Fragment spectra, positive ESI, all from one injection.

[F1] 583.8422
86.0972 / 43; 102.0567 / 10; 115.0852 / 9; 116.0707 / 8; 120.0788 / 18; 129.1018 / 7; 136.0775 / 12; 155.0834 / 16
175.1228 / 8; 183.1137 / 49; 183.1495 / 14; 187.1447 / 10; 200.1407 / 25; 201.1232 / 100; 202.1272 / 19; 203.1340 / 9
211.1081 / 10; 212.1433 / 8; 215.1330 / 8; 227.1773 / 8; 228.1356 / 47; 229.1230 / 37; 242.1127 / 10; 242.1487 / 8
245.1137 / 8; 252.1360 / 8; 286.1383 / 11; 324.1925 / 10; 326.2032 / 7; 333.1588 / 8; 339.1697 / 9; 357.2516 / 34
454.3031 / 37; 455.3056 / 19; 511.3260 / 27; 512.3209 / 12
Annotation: Small ions: 116.0707 C5H10NO2+, 86.0972 C5H12N+. Commonly read as 86.0972 (leucine or isoleucine immonium), though other structures fit. RT = 3.6 min

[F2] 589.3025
180.1025 / 44 C10H14NO2+; 181.1056 / 4; 297.1258 / 3; 299.1397 / 100 C17H19N2O3+; 300.1429 / 16; 301.1541 / 6 C17H21N2O3+; 303.1700 / 15 C17H23N2O3+; 304.1744 / 4
464.2184 / 10 C26H30N3O5+; 465.2225 / 4
Annotation: Tentatively C=CC1=C(C)C(Cc2[nH]c(Cc3[nH]c(C=C4NC(=O)C(C)=C4CC)c(C)c3CCC(=O)O)c(CCC(=O)O)c2C)NC1=O or a related isomer (C33H40N4O6, [M+H]+). Likely class: Tetrapyrroles and derivatives. (p = 0.51). RT = 6.7 min

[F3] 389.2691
83.0864 / 6 C6H11+; 107.0861 / 7 C8H11+; 111.1207 / 5; 125.0994 / 5; 137.0992 / 5; 145.1000 / 8; 149.0979 / 18; 159.1163 / 6
163.1138 / 14; 165.0915 / 100 C10H13O2+; 166.0968 / 6; 173.1308 / 6; 177.0912 / 22 C11H13O2+; 179.1006 / 5; 185.0943 / 8; 189.0910 / 11 C12H13O2+
191.1065 / 23 C12H15O2+; 192.1125 / 6; 205.1218 / 14 C13H17O2+; 215.1426 / 5 C15H19O+; 219.1391 / 6 C14H19O2+; 231.1406 / 13; 233.1628 / 5; 343.2644 / 8 C23H35O2+
Annotation: Ion C24H37O4+, likely [M+H]+ of C24H36O4; structure open. (p = 0.86). RT = 6.8 min.
Chance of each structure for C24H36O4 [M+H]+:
  CC(=CCCC(C)CCCC1(C)CCc2c(C)c(O)c(C)c(C)c2O1)C(=O)O (in silico): 15%
  CCCCCCCC=CC1(C)CCc2c(C)c(OCC(=O)O)c(C)c(C)c2O1: 9%
  none of these: 76%

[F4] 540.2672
86.0975 / 6 C5H12N+; 91.0560 / 4; 131.0816 / 8 C5H11N2O2+; 136.0764 / 100 C8H10NO+; 137.0806 / 5; 141.0665 / 10 C6H9N2O2+; 159.0772 / 14 C6H11N2O3+; 173.0921 / 4
176.0726 / 5; 178.0887 / 5; 183.0793 / 5; 199.1097 / 5 C9H15N2O3+; 199.1799 / 9; 200.1049 / 5; 205.1008 / 7 C16H13+; 210.0882 / 16 C9H12N3O3+
211.0925 / 4; 217.1194 / 23 C9H17N2O4+; 223.1086 / 69 C11H15N2O3+; 224.1104 / 9; 227.1760 / 4 C12H23N2O2+; 228.0984 / 37 C9H14N3O4+; 229.0938 / 5; 241.0726 / 4
246.1087 / 8 C9H16N3O5+; 251.1032 / 17 C12H15N2O4+; 252.1105 / 4; 275.1034 / 4 C14H15N2O4+; 295.1666 / 20 C15H23N2O4+; 296.1664 / 4 C19H22NO2+; 320.1232 / 6; 363.1691 / 8
364.1734 / 5 C14H26N3O8+; 381.1764 / 10 C17H25N4O6+; 391.1619 / 6 C18H23N4O6+; 392.1642 / 4
Annotation: Tentatively CCC(C)C(NC(=O)C(C)NC(=O)C(Cc1ccc(O)cc1)NC(=O)C(N)CO)C(=O)NC(CO)C(=O)O or a related isomer (C24H37N5O9, [M+H]+). Likely class: Polypeptides. (p = 0.51). RT = 3.0 min

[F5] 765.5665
161.1337 / 3; 247.1702 / 3; 321.2579 / 4; 337.2540 / 4; 339.2693 / 15 C24H35O+; 340.2703 / 3; 355.2650 / 17 C24H35O2+; 356.2656 / 5
357.2797 / 100 C24H37O2+; 358.2831 / 26; 373.2742 / 12 C24H37O3+; 375.2881 / 7
Annotation: Best ion formula, uncertain: C48H77O7+. The call may need more than this one scan. (p = 0.52). RT = 5.7 min.
Chance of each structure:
  CC(CCC(=O)OC1CCC2(C)C(C1)CC(O)C1C2CCC2(C)C(C(C)CCC(=O)O)CCC12)C1CCC2C3C(=O)CC4CC(O)CCC4(C)C3CCC12C as [M+H]+: 12%
  CC(CCC(=O)O)C1CCC2C3C(O)CC4CC(OC(=O)CCC(C)C5CCC6C7C(O)CC8CC(O)CCC8(C)C7CC(O)C56C)CCC4(C)C3CCC12C as [M+H-H2O]+: 4%
  none of these: 84%

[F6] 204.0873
70.0651 / 21 C4H8N+; 80.0498 / 6 C5H6N+; 82.0635 / 5; 84.0459 / 28; 84.0810 / 38 C5H10N+; 86.0610 / 5 C4H8NO+; 95.0601 / 5; 96.0449 / 39 C5H6NO+
97.0289 / 12 C5H5O2+; 98.0590 / 18; 100.0111 / 6; 100.0761 / 9 C5H10NO+; 108.0460 / 8; 109.0304 / 12; 110.0678 / 5; 113.0573 / 6
114.0561 / 10 C5H8NO2+; 116.0701 / 19 C5H10NO2+; 126.0551 / 24 C6H8NO2+; 127.0582 / 7; 130.0894 / 12; 138.0554 / 100 C7H8NO2+; 139.0606 / 9; 144.0655 / 59 C6H10NO3+
145.0676 / 6; 188.0807 / 5
Annotation: [M+H-H2O]+ of C8H15NO6; probably N-acetylglucosamine, CC(=O)NC1C(O)OC(CO)C(O)C1O or a near isomer. Likely class: Organooxygen compounds. (p = 0.72). RT = 0.3 min.
Chance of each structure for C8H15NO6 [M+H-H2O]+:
  N-acetylglucosamine, CC(=O)NC1C(O)OC(CO)C(O)C1O: 42%
  N-Acetyl-D-Mannosamine, CC(=O)NC(C=O)C(O)C(O)C(O)CO: 5%
  CC(=O)NC1C(O)C(O)OC(CO)C1O: 4%
  none of these: 49%

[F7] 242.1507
81.0452 / 3; 82.0533 / 7; 83.0610 / 8 C4H7N2+; 95.0605 / 5 C5H7N2+; 109.0389 / 3; 110.0725 / 9 C5H8N3+; 111.0556 / 100 C5H7N2O+; 112.0578 / 4
124.0864 / 3; 151.1248 / 5; 157.0614 / 27 C6H9N2O3+; 161.1087 / 4 C10H13N2+; 178.1355 / 3; 179.1185 / 12 C10H15N2O+; 181.1348 / 5 C10H17N2O+
Annotation: Likely leuhistin, CC(C)CC(N)C(O)(Cc1c[nH]cn1)C(=O)O (C11H19N3O3, [M+H]+). (p = 0.76). RT = 0.5 min.
Chance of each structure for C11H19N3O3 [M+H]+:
  leuhistin, CC(C)CC(N)C(O)(Cc1c[nH]cn1)C(=O)O: 76%
  none of these: 24%

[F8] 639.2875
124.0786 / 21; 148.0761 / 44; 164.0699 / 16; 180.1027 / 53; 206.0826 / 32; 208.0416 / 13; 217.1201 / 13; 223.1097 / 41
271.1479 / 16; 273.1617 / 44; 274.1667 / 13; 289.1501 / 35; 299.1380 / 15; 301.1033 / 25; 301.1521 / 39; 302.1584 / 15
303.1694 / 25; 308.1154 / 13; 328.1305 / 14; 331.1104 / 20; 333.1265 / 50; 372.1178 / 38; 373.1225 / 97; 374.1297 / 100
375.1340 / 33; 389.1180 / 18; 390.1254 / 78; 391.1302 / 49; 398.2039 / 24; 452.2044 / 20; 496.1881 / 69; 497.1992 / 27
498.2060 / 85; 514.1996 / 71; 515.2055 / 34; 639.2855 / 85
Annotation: Formula candidates: C29H43N4O12+ (score 0.13, explains 93%). RT = 4.8 min

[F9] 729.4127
86.0972 / 10 C5H12N+; 105.0683 / 11; 120.0784 / 9; 136.0746 / 9; 159.0954 / 11; 169.1377 / 8; 173.0940 / 13; 186.0904 / 7
187.1081 / 30 C8H15N2O3+; 187.1461 / 7; 188.1062 / 16; 197.1344 / 8 C15H17+; 199.0726 / 11; 215.1425 / 9; 216.0983 / 57 C8H14N3O4+; 225.1195 / 8 C6H17N4O5+
300.1924 / 11; 310.2125 / 11 C16H28N3O3+; 328.2221 / 8 C11H30N5O6+; 329.1816 / 24; 330.1831 / 12; 386.2077 / 12; 394.2109 / 7; 395.1981 / 13
412.2170 / 100; 413.2185 / 16; 414.2352 / 9; 430.2304 / 38; 431.2366 / 14; 498.3032 / 7; 515.3256 / 10; 525.3044 / 56
526.3034 / 24; 543.3141 / 35; 544.3152 / 11; 729.4086 / 11 precursor
Annotation: Best ion formula, uncertain: C32H57N8O11+. (p = 0.69). RT = 3.4 min

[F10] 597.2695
95.0886 / 4; 225.1037 / 5 C14H13N2O+; 227.1201 / 4 C14H15N2O+; 253.1381 / 4; 269.1294 / 6 C16H17N2O2+; 279.1114 / 3; 285.1270 / 4; 297.0844 / 3
297.1251 / 61 C17H17N2O3+; 298.1271 / 14; 299.1375 / 12; 300.1383 / 3; 311.1387 / 78 C18H19N2O3+; 312.1445 / 17; 313.1533 / 8; 397.2423 / 3
398.2498 / 4 C28H32NO+; 415.2518 / 10; 416.1930 / 3; 416.2557 / 4; 433.2687 / 4; 464.2074 / 3; 465.2221 / 3; 495.2070 / 21 C29H27N4O4+
496.2115 / 5; 497.2134 / 3; 513.2203 / 18; 514.2246 / 3; 515.2189 / 3; 517.1993 / 5; 523.2316 / 3; 553.2427 / 3
555.2383 / 3; 569.2789 / 3; 579.2601 / 4 C34H35N4O5+; 597.2699 / 100 precursor
Annotation: Ion C34H37N4O6+, likely [M+H]+ of C34H36N4O6; structure open. Likely class: Tetrapyrroles and derivatives. (p = 0.87). RT = 5.9 min.
Chance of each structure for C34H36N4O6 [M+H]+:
  C=CC1=C(C)C(C=c2[nH]c(=Cc3[nH]c(C=C4NC(=O)C(C)=C4C=C)c(C)c3CCC(=O)O)c(CCC(=O)OC)c2C)=NC1=O (in silico): 5%
  C=CC1=C(C)C(C=c2[nH]c(=Cc3[nH]c(C=C4NC(=O)C(C)=C4C=C)c(C)c3CCC(=O)OC)c(CCC(=O)O)c2C)=NC1=O (in silico): 5%
  none of these: 90%

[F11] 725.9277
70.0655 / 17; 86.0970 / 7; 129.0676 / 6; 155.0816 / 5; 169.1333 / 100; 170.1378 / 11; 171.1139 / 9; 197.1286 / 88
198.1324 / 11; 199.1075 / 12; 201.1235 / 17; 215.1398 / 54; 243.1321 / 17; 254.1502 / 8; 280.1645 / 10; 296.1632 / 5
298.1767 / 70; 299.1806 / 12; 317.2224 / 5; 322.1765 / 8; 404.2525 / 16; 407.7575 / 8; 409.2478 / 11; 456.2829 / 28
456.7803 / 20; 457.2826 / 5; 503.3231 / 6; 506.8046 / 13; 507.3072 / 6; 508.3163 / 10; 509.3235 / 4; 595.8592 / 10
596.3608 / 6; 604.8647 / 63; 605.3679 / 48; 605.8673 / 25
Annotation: Small ions: 86.0970 C5H12N+, 70.0655 C4H8N+. Commonly read as 70.0655 (proline immonium), though other structures fit. RT = 3.9 min

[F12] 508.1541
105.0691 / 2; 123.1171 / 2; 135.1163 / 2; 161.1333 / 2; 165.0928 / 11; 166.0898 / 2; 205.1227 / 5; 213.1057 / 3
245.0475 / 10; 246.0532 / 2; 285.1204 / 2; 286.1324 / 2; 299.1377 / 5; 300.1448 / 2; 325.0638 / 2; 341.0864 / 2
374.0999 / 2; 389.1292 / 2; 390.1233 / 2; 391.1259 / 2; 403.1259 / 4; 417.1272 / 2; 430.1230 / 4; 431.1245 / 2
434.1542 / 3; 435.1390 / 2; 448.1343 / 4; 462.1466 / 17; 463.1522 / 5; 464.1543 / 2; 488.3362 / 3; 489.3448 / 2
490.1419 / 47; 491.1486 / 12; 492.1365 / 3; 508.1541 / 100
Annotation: Small ions: 123.1171 C9H15+. Formula candidates: C23H24F2N3O8+ (score 0.09, explains 93%). RT = 5.3 min

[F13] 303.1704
96.0813 / 10 C6H10N+; 120.0805 / 7 C8H10N+; 121.0869 / 9 C5H13O3+; 124.0756 / 23 C7H10NO+; 136.1106 / 4; 138.0923 / 11 C8H12NO+; 148.0767 / 3; 180.1026 / 100 C10H14NO2+
181.1063 / 12
Annotation: Best ion formula, uncertain: C17H23N2O3+. (p = 0.53). RT = 4.0 min

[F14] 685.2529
86.0981 / 5; 110.0702 / 5; 120.0808 / 7 C8H10N+; 136.0788 / 6 C5H14NOS+; 166.0870 / 5 C9H12NO2+; 180.1008 / 9; 187.1415 / 5; 200.1383 / 7
201.1217 / 7; 215.1375 / 8; 229.1223 / 6 C15H17O2+; 279.1342 / 11 C14H19N2O4+; 297.1250 / 10; 343.1619 / 7; 346.1896 / 9; 360.2083 / 7 C23H26N3O+
390.1673 / 6; 404.1992 / 8; 418.2162 / 10; 419.2200 / 13; 420.2204 / 5; 437.2031 / 5; 462.2045 / 87; 463.2092 / 86
464.2158 / 38 C30H30N3S+; 465.2081 / 6; 501.1574 / 6; 560.1707 / 67 C26H30N3O9S+; 561.1725 / 46 C30H29N2O7S+; 562.1805 / 24; 563.1841 / 10; 569.2764 / 5
587.2866 / 100 C33H39N4O6+; 588.2419 / 7; 588.2912 / 26; 685.2545 / 32 precursor
Annotation: Ion C33H41N4O10S+, likely [M+H]+ of C33H40N4O10S; structure open. Likely class: Tetrapyrroles and derivatives. (p = 0.86). RT = 3.8 min

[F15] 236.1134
70.0653 / 5 C4H8N+; 72.0455 / 5 C3H6NO+; 74.0610 / 4 C3H8NO+; 80.0489 / 8 C5H6N+; 81.0343 / 7 C5H5O+; 84.0452 / 40 C4H6NO+; 84.0810 / 7 C5H10N+; 85.0483 / 5
96.0455 / 49 C5H6NO+; 97.0298 / 13; 97.0499 / 4; 98.0606 / 36 C5H8NO+; 99.0437 / 12 C5H7O2+; 99.0614 / 4; 108.0454 / 11 C6H6NO+; 109.0276 / 10
114.0574 / 5; 116.0694 / 4; 121.0642 / 15 C8H9O+; 122.0641 / 6; 126.0552 / 84 C6H8NO2+; 127.0404 / 9 C6H7O3+; 127.0589 / 4; 138.0557 / 67 C7H8NO2+
139.0577 / 4; 144.0662 / 100 C6H10NO3+; 145.0710 / 5; 146.0604 / 6 C9H8NO+; 150.0551 / 4; 168.0685 / 8; 186.0763 / 3
Annotation: Tentatively Methyl 2-acetamido-2-deoxy-glucopyranoside, COC1OC(CO)C(O)C(O)C1NC(C)=O (C9H17NO6, [M+H]+). Likely class: Organooxygen compounds. (p = 0.53). RT = 0.4 min.
Chance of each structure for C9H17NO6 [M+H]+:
  Methyl 2-acetamido-2-deoxy-glucopyranoside, COC1OC(CO)C(O)C(O)C1NC(C)=O: 53%
  COC1C(O)C(CO)OC(O)C1NC(C)=O: 12%
  none of these: 35%

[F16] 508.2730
85.0296 / 23 C4H5O2+; 125.0857 / 6; 126.0223 / 37 C2H8NO3S+; 144.1019 / 14 C7H14NO2+; 162.1145 / 5; 166.0881 / 6; 170.0925 / 6; 173.0953 / 7
177.1637 / 8 C13H21+; 180.1026 / 18 C10H14NO2+; 195.1764 / 12; 223.1764 / 8; 241.1305 / 9; 241.1823 / 13 C17H23N+•; 259.1906 / 25 C14H27O4+; 297.2050 / 16
311.2017 / 12 C21H27O2+; 324.1410 / 9; 325.2077 / 12 C18H31NO2S+•; 330.1725 / 21; 331.1760 / 5; 343.1711 / 9 C24H23O2+; 348.1862 / 15 C16H30NO5S+; 351.2299 / 8
369.2427 / 43 C24H33O3+; 370.2468 / 11; 381.1120 / 5; 383.2923 / 15; 384.2761 / 100 C21H38NO5+; 385.2765 / 21; 386.2853 / 5; 387.2539 / 26 C24H35O4+
399.1257 / 12; 425.1280 / 8; 461.1569 / 10; 506.1881 / 6
Annotation: Best ion formula, uncertain: C27H42NO6S+. (p = 0.64). RT = 4.2 min

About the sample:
Species: Acinonyx jubatus
Mass spectrometer: maXis
Run details: material: feces; time: day 20 of diet change; health: healthy
Dataset: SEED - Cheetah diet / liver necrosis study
